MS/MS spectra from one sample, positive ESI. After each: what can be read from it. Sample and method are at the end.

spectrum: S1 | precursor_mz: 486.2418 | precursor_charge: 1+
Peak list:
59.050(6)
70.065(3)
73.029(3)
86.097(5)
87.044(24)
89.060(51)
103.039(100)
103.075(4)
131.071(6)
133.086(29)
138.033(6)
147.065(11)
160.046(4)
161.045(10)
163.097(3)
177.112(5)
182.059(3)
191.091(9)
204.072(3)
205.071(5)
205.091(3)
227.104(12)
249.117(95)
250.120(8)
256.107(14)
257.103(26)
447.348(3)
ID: Low-mass fragments fit 131.071 C6H11O3+, 103.039 C4H7O3+, 89.060 C4H9O2+, 87.044 C4H7O2+, 59.050 C3H7O+. Possible markers: 89.060 (polyethylene glycol unit). tR 164 s.

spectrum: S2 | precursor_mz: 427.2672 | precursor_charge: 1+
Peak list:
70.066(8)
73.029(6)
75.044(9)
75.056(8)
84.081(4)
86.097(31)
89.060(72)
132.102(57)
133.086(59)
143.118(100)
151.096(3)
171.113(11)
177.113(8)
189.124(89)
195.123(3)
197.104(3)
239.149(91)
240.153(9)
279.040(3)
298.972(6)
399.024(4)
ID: Low-mass fragments fit 143.118 C7H15N2O+, 132.102 C6H14NO2+, 89.060 C4H9O2+, 86.097 C5H12N+, 75.056 C2H7N2O+, 75.044 C3H7O2+, 73.029 C3H5O2+, 70.066 C4H8N+. Possible markers: 89.060 (polyethylene glycol unit), 86.097 (leucine or isoleucine immonium). tR 39 s.

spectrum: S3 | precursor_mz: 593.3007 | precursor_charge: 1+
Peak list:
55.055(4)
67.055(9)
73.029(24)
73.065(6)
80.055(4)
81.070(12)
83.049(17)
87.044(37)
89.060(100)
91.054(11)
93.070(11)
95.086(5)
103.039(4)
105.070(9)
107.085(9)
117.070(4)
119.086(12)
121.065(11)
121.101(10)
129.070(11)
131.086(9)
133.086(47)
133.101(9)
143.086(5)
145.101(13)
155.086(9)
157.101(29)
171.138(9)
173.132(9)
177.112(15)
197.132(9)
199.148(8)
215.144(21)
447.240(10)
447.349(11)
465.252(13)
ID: Low-mass fragments fit 173.132 C13H17+, 171.138 C10H19O2+, 157.101 C12H13+, 155.086 C12H11+, 145.101 C11H13+, 131.086 C10H11+, 129.070 C10H9+, 121.101 C9H13+, 121.065 C8H9O+, 119.086 C9H11+, 107.085 C8H11+, 105.070 C8H9+, 93.070 C7H9+, 91.054 C7H7+, 89.060 C4H9O2+, 87.044 C4H7O2+, 83.049 C5H7O+, 81.070 C6H9+, 73.065 C4H9O+, 73.029 C3H5O2+, 67.055 C5H7+. Possible markers: 89.060 (polyethylene glycol unit). tR 291 s.

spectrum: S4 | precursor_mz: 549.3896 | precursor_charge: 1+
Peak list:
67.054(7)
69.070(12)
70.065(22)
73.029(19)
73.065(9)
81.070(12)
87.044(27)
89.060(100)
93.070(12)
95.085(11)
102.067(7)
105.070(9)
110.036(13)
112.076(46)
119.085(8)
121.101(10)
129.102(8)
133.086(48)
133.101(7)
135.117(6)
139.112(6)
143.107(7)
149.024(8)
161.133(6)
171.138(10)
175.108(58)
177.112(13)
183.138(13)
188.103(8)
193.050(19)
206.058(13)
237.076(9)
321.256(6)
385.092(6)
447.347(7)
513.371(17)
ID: Best ion formula, uncertain: C31H53N2O6+. Confidence 0.59. tR 292 s.
Fragment ions: 67.054 C5H7+ | 69.070 C5H9+ | 70.065 C4H8N+ | 73.029 C3H5O2+ | 73.065 C4H9O+ | 81.070 C6H9+ | 87.044 C4H7O2+ | 93.070 C7H9+ | 95.085 C7H11+ | 105.070 C8H9+ | 110.036 C6H6O2+• | 112.076 C6H10NO+ | 119.085 C9H11+ | 121.101 C9H13+ | 129.102 C6H13N2O+ | 135.117 C10H15+ | 139.112 C9H15O+ | 143.107 C8H15O2+ | 149.024 C8H5O3+ | 161.133 C12H17+ | 171.138 C10H19O2+ | 175.108 C7H15N2O3+ | 183.138 C11H19O2+ | 193.050 C10H9O4+ | 206.058 C11H10O4+• | 237.076 C12H13O5+ | 447.347 C28H47O4+ | 513.371 C31H49N2O4+

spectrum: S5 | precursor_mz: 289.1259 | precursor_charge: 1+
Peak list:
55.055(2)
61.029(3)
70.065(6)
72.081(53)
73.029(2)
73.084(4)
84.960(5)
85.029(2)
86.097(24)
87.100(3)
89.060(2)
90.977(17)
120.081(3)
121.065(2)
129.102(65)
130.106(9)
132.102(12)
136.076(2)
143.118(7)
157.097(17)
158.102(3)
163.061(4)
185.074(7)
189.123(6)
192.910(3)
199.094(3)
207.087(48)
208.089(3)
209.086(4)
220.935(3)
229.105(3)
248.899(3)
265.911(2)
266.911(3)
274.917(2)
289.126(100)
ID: Low-mass fragments fit 157.097 C7H13N2O2+, 143.118 C7H15N2O+, 132.102 C6H14NO2+, 129.102 C6H13N2O+, 86.097 C5H12N+, 72.081 C4H10N+, 70.065 C4H8N+. Possible markers: 86.097 (leucine or isoleucine immonium). tR 135 s.

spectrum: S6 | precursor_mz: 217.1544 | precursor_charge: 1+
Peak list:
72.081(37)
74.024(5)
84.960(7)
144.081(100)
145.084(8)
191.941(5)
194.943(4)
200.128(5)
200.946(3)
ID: The ion is C10H21N2O3+. This scan alone may not settle the call. Much of the strong signal is not assigned to this ion. tR 85 s.

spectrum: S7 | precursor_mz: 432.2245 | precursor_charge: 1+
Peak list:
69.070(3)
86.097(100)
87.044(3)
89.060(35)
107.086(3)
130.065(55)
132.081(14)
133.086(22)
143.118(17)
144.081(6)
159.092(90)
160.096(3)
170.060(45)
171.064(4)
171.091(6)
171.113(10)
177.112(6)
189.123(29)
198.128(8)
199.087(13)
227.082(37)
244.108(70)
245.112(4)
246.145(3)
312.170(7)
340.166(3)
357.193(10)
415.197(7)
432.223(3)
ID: Best ion formula, uncertain: C21H30N5O5+. Confidence 0.83. tR 181 s.
Fragment ions: 86.097 C5H12N+ | 130.065 C9H8N+ | 132.081 C9H10N+ | 143.118 C7H15N2O+ | 144.081 C10H10N+ | 159.092 C10H11N2+ | 170.060 C11H8NO+ | 171.091 C11H11N2+ | 171.113 C8H15N2O2+ | 189.123 C8H17N2O3+ | 198.128 C14H16N+ | 199.087 C12H11N2O+ | 227.082 C13H11N2O2+ | 244.108 C13H14N3O2+ | 312.170 C18H22N3O2+ | 357.193 C19H25N4O3+ | 415.197 C21H27N4O5+ | 432.223 C21H30N5O5+ precursor

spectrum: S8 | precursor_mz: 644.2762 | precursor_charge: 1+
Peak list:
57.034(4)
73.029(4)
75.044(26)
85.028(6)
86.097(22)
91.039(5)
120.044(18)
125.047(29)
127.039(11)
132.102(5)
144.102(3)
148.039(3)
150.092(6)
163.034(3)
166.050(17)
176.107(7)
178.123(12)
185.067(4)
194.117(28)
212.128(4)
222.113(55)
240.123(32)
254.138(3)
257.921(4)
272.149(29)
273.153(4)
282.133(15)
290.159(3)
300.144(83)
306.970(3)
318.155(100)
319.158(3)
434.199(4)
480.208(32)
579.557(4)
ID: Formula candidates: C26H46NO17+ 0.86. Under C26H46NO17+: fragment formulas: 480.208 C20H34NO12+, 318.155 C14H24NO7+, 300.144 C14H22NO6+, 282.133 C14H20NO5+, 272.149 C13H22NO5+, 240.123 C12H18NO4+, 222.113 C12H16NO3+, 194.117 C11H16NO2+, 178.123 C11H16NO+, 176.107 C11H14NO+, 166.050 C8H8NO3+, 150.092 C9H12NO+, 127.039 C6H7O3+, 91.039 C3H7O3+, 85.028 C4H5O2+, 75.044 C3H7O2+. tR 41 s.

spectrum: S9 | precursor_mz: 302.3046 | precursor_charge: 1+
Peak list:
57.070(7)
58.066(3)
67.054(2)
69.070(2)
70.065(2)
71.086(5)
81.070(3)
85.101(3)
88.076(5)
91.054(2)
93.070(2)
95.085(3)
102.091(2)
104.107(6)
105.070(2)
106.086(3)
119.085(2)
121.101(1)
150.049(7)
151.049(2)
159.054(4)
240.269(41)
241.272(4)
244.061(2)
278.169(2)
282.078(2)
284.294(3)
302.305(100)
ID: The ion is C18H40NO2+. Confidence 1.00. tR 373 s.
Candidates, with the chance of each: stearic acid, CCCCCCCCCCCCCCCCCC(=O)O as [M+NH4]+, p=0.27 | 2-[2-(tetradecylamino)ethoxy]ethanol, CCCCCCCCCCCCCCNCCOCCO as [M+H]+, p=0.06 | none of these, p=0.67
Fragment ions: 57.070 C4H9+ | 58.066 C3H8N+ | 67.054 C5H7+ | 69.070 C5H9+ | 70.065 C4H8N+ | 71.086 C5H11+ | 81.070 C6H9+ | 85.101 C6H13+ | 88.076 C4H10NO+ | 93.070 C7H9+ | 95.085 C7H11+ | 102.091 C5H12NO+ | 104.107 C5H14NO+ | 106.086 C4H12NO2+ | 240.269 C16H34N+ | 284.294 C18H38NO+ | 302.305 C18H40NO2+ precursor

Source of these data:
Source: Homo sapiens
Mass spectrometer: Q Exactive
Study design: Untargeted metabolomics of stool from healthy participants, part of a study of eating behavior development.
Method: C18 RP-UHPLC, Q Exactive, positive mode
Extract: ethanol-water (9:1)
Clinical group: healthy
Material: stool
Title: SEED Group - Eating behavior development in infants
